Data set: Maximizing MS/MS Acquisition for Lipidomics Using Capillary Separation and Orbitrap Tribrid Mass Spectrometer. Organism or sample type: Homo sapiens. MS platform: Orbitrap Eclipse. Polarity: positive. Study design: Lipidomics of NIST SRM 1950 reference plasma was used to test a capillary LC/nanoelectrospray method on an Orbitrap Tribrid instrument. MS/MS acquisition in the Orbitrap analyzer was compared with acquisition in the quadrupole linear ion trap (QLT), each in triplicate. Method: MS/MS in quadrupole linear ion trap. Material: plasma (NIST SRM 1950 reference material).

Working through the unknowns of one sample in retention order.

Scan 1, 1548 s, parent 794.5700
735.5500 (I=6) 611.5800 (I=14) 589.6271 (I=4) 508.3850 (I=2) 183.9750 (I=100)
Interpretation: Tentative composition C45H81NO8P+. A better scan would help confirm this.

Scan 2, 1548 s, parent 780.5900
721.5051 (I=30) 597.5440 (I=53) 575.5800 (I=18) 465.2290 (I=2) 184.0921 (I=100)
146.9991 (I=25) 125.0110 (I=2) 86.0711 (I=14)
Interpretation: Tentative composition C45H83NO7P+. A better scan would help confirm this.

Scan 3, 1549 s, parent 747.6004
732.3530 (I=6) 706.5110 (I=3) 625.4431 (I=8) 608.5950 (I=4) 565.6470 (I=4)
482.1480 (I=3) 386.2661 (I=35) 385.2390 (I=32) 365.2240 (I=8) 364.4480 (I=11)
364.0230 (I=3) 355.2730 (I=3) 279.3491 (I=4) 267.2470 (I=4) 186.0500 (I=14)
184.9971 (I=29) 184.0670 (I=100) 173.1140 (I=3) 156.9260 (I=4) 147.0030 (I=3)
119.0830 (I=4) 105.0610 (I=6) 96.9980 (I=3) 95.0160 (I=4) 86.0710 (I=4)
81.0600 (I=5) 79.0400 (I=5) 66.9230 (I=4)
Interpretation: Tentative composition C41H84N2O7P+. Much of the strong signal is not assigned to this ion.

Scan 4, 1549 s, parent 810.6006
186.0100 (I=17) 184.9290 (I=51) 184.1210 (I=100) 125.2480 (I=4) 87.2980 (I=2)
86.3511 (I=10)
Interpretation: Ion formula C46H85NO8P+; adduct and structure open. Much of the strong signal is not assigned to this ion.

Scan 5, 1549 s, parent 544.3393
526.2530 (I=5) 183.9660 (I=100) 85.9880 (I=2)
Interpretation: Tentative composition C28H51NO7P+. A better scan would help confirm this. Much of the strong signal is not assigned to this ion.

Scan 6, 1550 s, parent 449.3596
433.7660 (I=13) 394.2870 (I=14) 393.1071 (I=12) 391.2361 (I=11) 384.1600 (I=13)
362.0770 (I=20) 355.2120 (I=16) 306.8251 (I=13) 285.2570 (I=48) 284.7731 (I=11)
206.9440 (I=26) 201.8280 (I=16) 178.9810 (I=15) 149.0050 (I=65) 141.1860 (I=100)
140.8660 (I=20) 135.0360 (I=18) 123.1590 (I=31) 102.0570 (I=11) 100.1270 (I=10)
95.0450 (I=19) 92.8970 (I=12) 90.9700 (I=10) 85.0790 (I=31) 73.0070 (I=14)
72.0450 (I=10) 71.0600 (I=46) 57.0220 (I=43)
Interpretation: Ion formula C26H50NaO4+; adduct and structure open. Another ion of the same compound would help confirm this. Much of the strong signal is not assigned to this ion.

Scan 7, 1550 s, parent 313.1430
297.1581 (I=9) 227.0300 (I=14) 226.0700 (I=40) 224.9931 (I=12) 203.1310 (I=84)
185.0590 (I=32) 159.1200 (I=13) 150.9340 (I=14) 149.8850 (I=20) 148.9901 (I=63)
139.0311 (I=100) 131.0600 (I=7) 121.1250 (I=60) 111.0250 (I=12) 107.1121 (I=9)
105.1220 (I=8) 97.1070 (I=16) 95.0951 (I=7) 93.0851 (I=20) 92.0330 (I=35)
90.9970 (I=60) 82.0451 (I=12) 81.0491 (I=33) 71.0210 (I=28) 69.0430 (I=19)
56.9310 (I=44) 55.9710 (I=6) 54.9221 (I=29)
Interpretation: Unknown.

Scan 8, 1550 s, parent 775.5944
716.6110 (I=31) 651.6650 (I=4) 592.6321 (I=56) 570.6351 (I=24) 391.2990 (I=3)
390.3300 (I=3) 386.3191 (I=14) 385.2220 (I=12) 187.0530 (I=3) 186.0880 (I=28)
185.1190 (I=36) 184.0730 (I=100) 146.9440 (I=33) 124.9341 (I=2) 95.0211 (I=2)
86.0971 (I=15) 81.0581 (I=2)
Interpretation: Tentative composition C42H84N2O8P+. Estimated probability 0.57.
Fragment ions: 186.0880 = C5H17NO4P+ | 184.0730 = C5H15NO4P+ | 86.0971 = C5H12N+
